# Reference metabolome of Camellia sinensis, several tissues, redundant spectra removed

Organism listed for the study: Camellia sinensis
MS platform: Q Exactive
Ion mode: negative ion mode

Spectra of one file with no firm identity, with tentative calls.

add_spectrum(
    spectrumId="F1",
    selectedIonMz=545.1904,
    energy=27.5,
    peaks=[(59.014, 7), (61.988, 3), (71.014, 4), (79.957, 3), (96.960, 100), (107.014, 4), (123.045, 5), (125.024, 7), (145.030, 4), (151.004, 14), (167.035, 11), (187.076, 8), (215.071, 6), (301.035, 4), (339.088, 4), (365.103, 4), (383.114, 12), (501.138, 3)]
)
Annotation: Ion formula probably C21H37O14S-.

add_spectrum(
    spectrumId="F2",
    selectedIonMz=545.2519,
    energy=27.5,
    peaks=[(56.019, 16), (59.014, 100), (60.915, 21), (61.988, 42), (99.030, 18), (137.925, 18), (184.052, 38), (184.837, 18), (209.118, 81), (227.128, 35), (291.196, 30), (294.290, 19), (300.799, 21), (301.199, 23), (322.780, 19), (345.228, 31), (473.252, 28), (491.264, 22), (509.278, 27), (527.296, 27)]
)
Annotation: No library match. No formula scored well. Neutral losses: HCl to 509.278. Low-mass fragments fit 59.014 C2H3O2-.

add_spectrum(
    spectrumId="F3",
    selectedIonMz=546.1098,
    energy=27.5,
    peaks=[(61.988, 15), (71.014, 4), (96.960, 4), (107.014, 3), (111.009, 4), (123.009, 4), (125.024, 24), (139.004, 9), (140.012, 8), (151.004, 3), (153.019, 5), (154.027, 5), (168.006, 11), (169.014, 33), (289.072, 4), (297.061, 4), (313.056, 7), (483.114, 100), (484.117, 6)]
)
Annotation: Peaks explained: 169.014 C7H5O5-, 125.024 C6H5O3-. Ion formula probably C21H24NO16-.

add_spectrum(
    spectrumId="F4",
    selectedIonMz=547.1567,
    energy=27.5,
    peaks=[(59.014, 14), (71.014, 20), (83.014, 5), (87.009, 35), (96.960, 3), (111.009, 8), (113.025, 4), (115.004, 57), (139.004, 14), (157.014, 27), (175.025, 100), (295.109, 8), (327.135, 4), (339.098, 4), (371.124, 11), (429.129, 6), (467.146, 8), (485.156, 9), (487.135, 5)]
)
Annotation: Fragments: 175.025 C6H7O6-, 115.004 C4H3O4-, 87.009 C3H3O3-. Ion formula probably C25H27N2O12-.

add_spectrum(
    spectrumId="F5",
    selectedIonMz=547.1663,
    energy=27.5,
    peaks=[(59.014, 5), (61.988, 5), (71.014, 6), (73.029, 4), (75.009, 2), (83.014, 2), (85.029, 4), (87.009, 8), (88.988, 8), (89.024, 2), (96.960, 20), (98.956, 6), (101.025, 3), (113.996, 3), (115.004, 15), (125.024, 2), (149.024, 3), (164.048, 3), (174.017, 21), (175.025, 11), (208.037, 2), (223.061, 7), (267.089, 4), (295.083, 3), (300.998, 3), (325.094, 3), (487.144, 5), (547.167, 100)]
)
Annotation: Ion formula probably C23H31O15-.

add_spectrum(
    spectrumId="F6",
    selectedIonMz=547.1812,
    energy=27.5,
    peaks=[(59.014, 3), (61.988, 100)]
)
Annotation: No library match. Ranked ion formulas (unconfirmed): C32H27N4O3S- (100% of fragment height).

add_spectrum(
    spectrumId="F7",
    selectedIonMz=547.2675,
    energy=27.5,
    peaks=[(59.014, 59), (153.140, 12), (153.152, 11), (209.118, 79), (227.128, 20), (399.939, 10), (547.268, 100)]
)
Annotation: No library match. No formula scored well. Low-mass fragments fit 153.140 C9H17N2-, 59.014 C2H3O2-.

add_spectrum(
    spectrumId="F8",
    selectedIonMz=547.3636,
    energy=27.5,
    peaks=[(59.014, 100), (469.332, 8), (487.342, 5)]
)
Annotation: Main product ions: 487.342 C30H47O5-, 469.332 C30H45O4-, 59.014 C2H3O2-. Ion C32H51O7-, likely [M-H]- of C32H52O7; structure open.
